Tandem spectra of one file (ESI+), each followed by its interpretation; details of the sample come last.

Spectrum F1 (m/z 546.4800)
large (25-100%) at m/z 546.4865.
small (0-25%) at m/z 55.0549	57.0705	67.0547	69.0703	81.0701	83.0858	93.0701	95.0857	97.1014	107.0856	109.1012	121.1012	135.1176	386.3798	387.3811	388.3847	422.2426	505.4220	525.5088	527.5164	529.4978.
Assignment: Small ions: 109.1012 C8H13+, 107.0856 C8H11+, 97.1014 C7H13+, 95.0857 C7H11+, 93.0701 C7H9+, 83.0858 C6H11+, 81.0701 C6H9+, 69.0703 C5H9+, 67.0547 C5H7+, 57.0705 C4H9+, 55.0549 C4H7+. Formula: undetermined. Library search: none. It comes off at 7.3 min.

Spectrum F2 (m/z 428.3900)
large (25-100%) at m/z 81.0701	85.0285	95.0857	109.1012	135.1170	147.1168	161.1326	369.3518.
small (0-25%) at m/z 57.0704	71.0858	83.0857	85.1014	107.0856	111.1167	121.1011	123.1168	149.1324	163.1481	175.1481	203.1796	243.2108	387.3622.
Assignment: Best ion formula, uncertain: C29H50NO+. It comes off at 7.8 min.
Annotated peaks: m/z 57.0704 C4H9+; m/z 71.0858 C5H11+; m/z 81.0701 C6H9+; m/z 83.0857 C6H11+; m/z 85.1014 C6H13+; m/z 95.0857 C7H11+; m/z 107.0856 C8H11+; m/z 109.1012 C8H13+; m/z 111.1167 C8H15+; m/z 123.1168 C9H15+; m/z 147.1168 C11H15+; m/z 149.1324 C11H17+; m/z 161.1326 C12H17+; m/z 163.1481 C12H19+; m/z 175.1481 C13H19+; m/z 203.1796 C15H23+; m/z 243.2108 C18H27+ (loss of C11H23NO); m/z 369.3518 C27H45+ (loss of C2H5NO); m/z 387.3622 C27H47O+ (loss of C2H3N)

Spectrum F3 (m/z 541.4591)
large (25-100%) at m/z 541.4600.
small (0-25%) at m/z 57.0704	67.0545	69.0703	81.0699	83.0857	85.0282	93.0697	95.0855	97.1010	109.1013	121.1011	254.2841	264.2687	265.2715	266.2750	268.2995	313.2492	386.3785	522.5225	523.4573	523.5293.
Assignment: Small ions: 109.1013 C8H13+, 97.1010 C7H13+, 95.0855 C7H11+, 93.0697 C7H9+, 85.0282 C4H5O2+, 83.0857 C6H11+, 81.0699 C6H9+, 69.0703 C5H9+, 67.0545 C5H7+, 57.0704 C4H9+. Formula: undetermined. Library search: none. It comes off at 7.6 min.

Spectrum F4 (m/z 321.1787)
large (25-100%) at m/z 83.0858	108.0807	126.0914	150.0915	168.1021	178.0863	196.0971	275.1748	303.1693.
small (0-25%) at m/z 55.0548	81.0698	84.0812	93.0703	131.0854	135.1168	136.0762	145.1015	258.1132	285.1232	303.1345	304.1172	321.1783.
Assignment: C17H25N2O4+; most likely C17H24N2O4 as [M+H]+. No structure assigned. It comes off at 8.6 min.
Annotated peaks: m/z 55.0548 C4H7+; m/z 81.0698 C6H9+; m/z 83.0858 C6H11+; m/z 84.0812 C5H10N+; m/z 93.0703 C7H9+; m/z 108.0807 C7H10N+; m/z 126.0914 C7H12NO+ (loss of C10H13NO3); m/z 131.0854 C10H11+ (loss of C7H14N2O4); m/z 136.0762 C8H10NO+ (loss of C9H15NO3); m/z 145.1015 C11H13+ (loss of C6H12N2O4); m/z 150.0915 C9H12NO+ (loss of C8H13NO3); m/z 168.1021 C9H14NO2+ (loss of C8H11NO2); m/z 178.0863 C10H12NO2+ (loss of C7H13NO2); m/z 196.0971 C10H14NO3+ (loss of C7H11NO); m/z 258.1132 C15H16NO3+ (loss of C2H9NO); m/z 275.1748 C16H23N2O2+ (loss of CH2O2); m/z 303.1693 C17H23N2O3+ (loss of H2O); m/z 321.1783 precursor

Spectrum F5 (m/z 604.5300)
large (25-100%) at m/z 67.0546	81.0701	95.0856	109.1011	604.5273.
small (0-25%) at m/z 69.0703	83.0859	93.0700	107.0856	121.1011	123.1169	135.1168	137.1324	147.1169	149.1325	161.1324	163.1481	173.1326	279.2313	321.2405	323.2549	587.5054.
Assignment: C38H70NO4+; most likely C38H66O4 as [M+NH4]+. No structure assigned. It comes off at 7.5 min.
Annotated peaks: m/z 67.0546 C5H7+; m/z 69.0703 C5H9+; m/z 81.0701 C6H9+; m/z 83.0859 C6H11+; m/z 93.0700 C7H9+; m/z 95.0856 C7H11+; m/z 107.0856 C8H11+; m/z 109.1011 C8H13+; m/z 123.1169 C9H15+; m/z 137.1324 C10H17+; m/z 147.1169 C11H15+; m/z 149.1325 C11H17+; m/z 161.1324 C12H17+; m/z 163.1481 C12H19+; m/z 173.1326 C13H17+; m/z 279.2313 C18H31O2+; m/z 321.2405 C20H33O3+; m/z 587.5054 C38H67O4+ (loss of NH3); m/z 604.5273 precursor

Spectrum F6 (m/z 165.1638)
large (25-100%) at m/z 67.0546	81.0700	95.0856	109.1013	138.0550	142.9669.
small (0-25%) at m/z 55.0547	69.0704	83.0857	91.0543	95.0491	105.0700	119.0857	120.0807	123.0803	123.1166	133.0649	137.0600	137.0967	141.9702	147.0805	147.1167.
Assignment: Neutral losses: C3H6 to 123.1166, C4H8 to 109.1013. Candidate ion formulas, none certain: C12H21+, score 0.58. Assuming C12H21+: main product ions: 123.1166 C9H15+, 109.1013 C8H13+, 95.0856 C7H11+, 83.0857 C6H11+, 81.0700 C6H9+, 69.0704 C5H9+, 67.0546 C5H7+, 55.0547 C4H7+. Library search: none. It comes off at 8.8 min.

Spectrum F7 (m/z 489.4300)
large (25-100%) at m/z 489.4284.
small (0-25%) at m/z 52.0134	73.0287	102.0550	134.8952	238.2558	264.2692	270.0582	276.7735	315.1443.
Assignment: Small ions: 102.0550 C4H8NO2+, 73.0287 C3H5O2+. Formula: undetermined. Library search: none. It comes off at 7.6 min.

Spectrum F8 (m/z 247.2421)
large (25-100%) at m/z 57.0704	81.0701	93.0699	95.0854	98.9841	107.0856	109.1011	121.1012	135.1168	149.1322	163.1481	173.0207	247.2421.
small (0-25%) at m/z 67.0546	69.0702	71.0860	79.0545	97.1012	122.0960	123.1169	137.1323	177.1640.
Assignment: Small ions: 163.1481 C12H19+, 149.1322 C11H17+, 137.1323 C10H17+, 123.1169 C9H15+, 109.1011 C8H13+, 107.0856 C8H11+, 97.1012 C7H13+, 95.0854 C7H11+, 93.0699 C7H9+, 81.0701 C6H9+, 79.0545 C6H7+, 71.0860 C5H11+, 69.0702 C5H9+, 67.0546 C5H7+, 57.0704 C4H9+. Formula: undetermined. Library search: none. It comes off at 8.6 min.

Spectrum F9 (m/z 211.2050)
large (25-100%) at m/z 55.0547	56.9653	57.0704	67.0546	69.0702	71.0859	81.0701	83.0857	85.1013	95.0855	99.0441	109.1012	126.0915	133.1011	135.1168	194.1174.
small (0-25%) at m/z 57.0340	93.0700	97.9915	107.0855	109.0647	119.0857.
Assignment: Small ions: 109.1012 C8H13+, 95.0855 C7H11+, 85.1013 C6H13+, 83.0857 C6H11+, 81.0701 C6H9+, 71.0859 C5H11+, 69.0702 C5H9+, 67.0546 C5H7+, 57.0704 C4H9+, 57.0340 C3H5O+, 55.0547 C4H7+. Formula: undetermined. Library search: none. It comes off at 8.6 min.

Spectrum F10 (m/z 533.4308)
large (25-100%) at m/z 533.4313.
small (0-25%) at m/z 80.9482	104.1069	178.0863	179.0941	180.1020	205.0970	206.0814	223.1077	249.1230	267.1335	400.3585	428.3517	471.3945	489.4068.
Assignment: Candidate ion formulas, none certain: C32H57N2O4+, score 0.58. Assuming C32H57N2O4+: assigned ions: 489.4068 C30H53N2O3+, 471.3945 C30H51N2O2+, 428.3517 C28H46NO2+, 400.3585 C27H46NO+, 267.1335 C13H19N2O4+, 249.1230 C13H17N2O3+, 223.1077 C11H15N2O3+, 206.0814 C11H12NO3+, 205.0970 C11H13N2O2+, 180.1020 C10H14NO2+, 178.0863 C10H12NO2+, 104.1069 C5H14NO+. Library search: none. It comes off at 7.7 min.

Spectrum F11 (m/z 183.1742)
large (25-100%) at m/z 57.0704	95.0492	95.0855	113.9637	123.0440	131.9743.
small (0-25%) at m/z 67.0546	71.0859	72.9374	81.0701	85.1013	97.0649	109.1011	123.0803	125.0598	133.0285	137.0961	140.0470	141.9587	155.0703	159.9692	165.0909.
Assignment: The ion is C12H23O+. Much of the strong signal is not assigned to this ion. It comes off at 8.6 min.

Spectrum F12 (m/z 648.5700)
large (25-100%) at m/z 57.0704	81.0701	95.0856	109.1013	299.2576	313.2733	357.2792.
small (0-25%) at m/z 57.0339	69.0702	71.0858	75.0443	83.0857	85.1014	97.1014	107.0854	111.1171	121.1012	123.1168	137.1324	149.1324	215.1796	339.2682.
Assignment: Small ions: 149.1324 C11H17+, 137.1324 C10H17+, 123.1168 C9H15+, 111.1171 C8H15+, 109.1013 C8H13+, 107.0854 C8H11+, 97.1014 C7H13+, 95.0856 C7H11+, 85.1014 C6H13+, 83.0857 C6H11+, 81.0701 C6H9+, 75.0443 C3H7O2+, 71.0858 C5H11+, 69.0702 C5H9+, 57.0704 C4H9+, 57.0339 C3H5O+. Formula: undetermined. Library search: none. It comes off at 7.6 min.

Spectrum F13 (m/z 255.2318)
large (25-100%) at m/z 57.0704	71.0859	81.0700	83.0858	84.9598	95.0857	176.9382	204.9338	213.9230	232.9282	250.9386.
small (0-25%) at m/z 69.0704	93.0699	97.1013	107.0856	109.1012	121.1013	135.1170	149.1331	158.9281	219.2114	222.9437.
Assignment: The ion is C16H31O2+. Much of the strong signal is not assigned to this ion. It comes off at 8.2 min.

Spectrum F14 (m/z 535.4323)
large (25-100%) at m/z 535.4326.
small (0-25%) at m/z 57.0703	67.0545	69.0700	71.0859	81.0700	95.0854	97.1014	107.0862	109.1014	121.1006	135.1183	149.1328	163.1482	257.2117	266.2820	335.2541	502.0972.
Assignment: Small ions: 163.1482 C12H19+, 149.1328 C11H17+, 109.1014 C8H13+, 107.0862 C8H11+, 97.1014 C7H13+, 95.0854 C7H11+, 81.0700 C6H9+, 71.0859 C5H11+, 69.0700 C5H9+, 67.0545 C5H7+, 57.0703 C4H9+. Candidate ion formulas, none certain: C33H59O5+, score 0.21; C28H59N2O7+, score 0.10. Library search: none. It comes off at 7.5 min.

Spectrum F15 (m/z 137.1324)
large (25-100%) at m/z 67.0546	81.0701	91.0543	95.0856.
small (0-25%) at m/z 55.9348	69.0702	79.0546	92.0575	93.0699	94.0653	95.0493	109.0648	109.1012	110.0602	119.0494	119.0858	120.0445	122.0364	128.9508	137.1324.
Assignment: The ion is C10H17+. Class: Unsaturated hydrocarbons. It comes off at 8.8 min.
Annotated peaks: m/z 67.0546 C5H7+ (loss of C5H10); m/z 69.0702 C5H9+ (loss of C5H8); m/z 79.0546 C6H7+ (loss of C4H10); m/z 81.0701 C6H9+ (loss of C4H8); m/z 93.0699 C7H9+ (loss of C3H8); m/z 95.0856 C7H11+ (loss of C3H6); m/z 109.1012 C8H13+ (loss of C2H4); m/z 137.1324 precursor

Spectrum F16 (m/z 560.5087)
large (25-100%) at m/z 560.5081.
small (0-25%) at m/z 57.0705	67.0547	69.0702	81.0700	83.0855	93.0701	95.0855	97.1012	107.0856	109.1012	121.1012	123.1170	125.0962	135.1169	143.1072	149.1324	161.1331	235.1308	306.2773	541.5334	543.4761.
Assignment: Small ions: 161.1331 C12H17+, 149.1324 C11H17+, 123.1170 C9H15+, 109.1012 C8H13+, 107.0856 C8H11+, 97.1012 C7H13+, 95.0855 C7H11+, 93.0701 C7H9+, 83.0855 C6H11+, 81.0700 C6H9+, 69.0702 C5H9+, 67.0547 C5H7+, 57.0705 C4H9+. Formula: undetermined. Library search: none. It comes off at 7.4 min.

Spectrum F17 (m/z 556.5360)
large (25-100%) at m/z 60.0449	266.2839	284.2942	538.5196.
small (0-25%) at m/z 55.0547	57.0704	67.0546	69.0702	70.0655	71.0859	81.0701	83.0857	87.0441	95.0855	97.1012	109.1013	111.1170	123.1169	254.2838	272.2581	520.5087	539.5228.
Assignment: Small ions: 123.1169 C9H15+, 111.1170 C8H15+, 109.1013 C8H13+, 97.1012 C7H13+, 95.0855 C7H11+, 87.0441 C4H7O2+, 83.0857 C6H11+, 81.0701 C6H9+, 71.0859 C5H11+, 70.0655 C4H8N+, 69.0702 C5H9+, 67.0546 C5H7+, 60.0449 C2H6NO+, 57.0704 C4H9+, 55.0547 C4H7+. Formula: undetermined. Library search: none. It comes off at 7.7 min.

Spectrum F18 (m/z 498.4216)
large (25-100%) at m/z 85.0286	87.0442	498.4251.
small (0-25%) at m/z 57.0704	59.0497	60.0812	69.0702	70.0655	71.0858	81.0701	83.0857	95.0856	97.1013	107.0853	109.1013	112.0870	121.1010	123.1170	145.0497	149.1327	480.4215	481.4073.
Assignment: Small ions: 109.1013 C8H13+, 107.0853 C8H11+, 97.1013 C7H13+, 95.0856 C7H11+, 87.0442 C4H7O2+, 85.0286 C4H5O2+, 83.0857 C6H11+, 81.0701 C6H9+, 71.0858 C5H11+, 70.0655 C4H8N+, 69.0702 C5H9+, 60.0812 C3H10N+, 59.0497 C3H7O+, 57.0704 C4H9+. Often a marker: 85.0286 (the acylcarnitine marker), 70.0655 (proline immonium); isomers are possible. Formula: undetermined. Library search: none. It comes off at 7.3 min.

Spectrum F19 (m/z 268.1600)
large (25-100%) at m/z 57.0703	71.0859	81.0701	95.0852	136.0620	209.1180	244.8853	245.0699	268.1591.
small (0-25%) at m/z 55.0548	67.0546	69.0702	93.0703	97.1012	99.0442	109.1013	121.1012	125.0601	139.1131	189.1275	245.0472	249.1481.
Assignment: Small ions: 93.0703 C7H9+, 71.0859 C5H11+, 67.0546 C5H7+, 57.0703 C4H9+, 55.0548 C4H7+. Formula: undetermined. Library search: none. It comes off at 8.5 min.

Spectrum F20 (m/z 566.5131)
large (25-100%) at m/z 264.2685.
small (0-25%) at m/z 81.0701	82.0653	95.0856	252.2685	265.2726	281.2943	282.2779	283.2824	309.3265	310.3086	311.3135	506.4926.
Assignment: Probably Cer 35:2;O3, C35H67NO4, as [M+H]+. It comes off at 7.5 min.
Annotated peaks: m/z 252.2685 C17H34N+; m/z 264.2685 C18H34N+; m/z 282.2779 C18H36NO+; m/z 310.3086 C20H40NO+; m/z 506.4926 C33H64NO2+ (loss of C2H4O2)

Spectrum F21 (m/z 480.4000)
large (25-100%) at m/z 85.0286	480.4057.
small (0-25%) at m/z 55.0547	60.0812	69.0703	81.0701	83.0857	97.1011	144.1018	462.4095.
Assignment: Small ions: 85.0286 C4H5O2+, 83.0857 C6H11+, 81.0701 C6H9+, 69.0703 C5H9+, 60.0812 C3H10N+. Often a marker: 85.0286 (the acylcarnitine marker); isomers are possible. Formula: undetermined. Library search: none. It comes off at 7.6 min.

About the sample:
Source: Homo sapiens
MS platform: Q Exactive
Sample metadata: clinical group: healthy; extract: ethanol-water (9:1); method: C18 positive ESI, Q Exactive; material: feces
Project: Amerindians UrbanizationGradient
Accession: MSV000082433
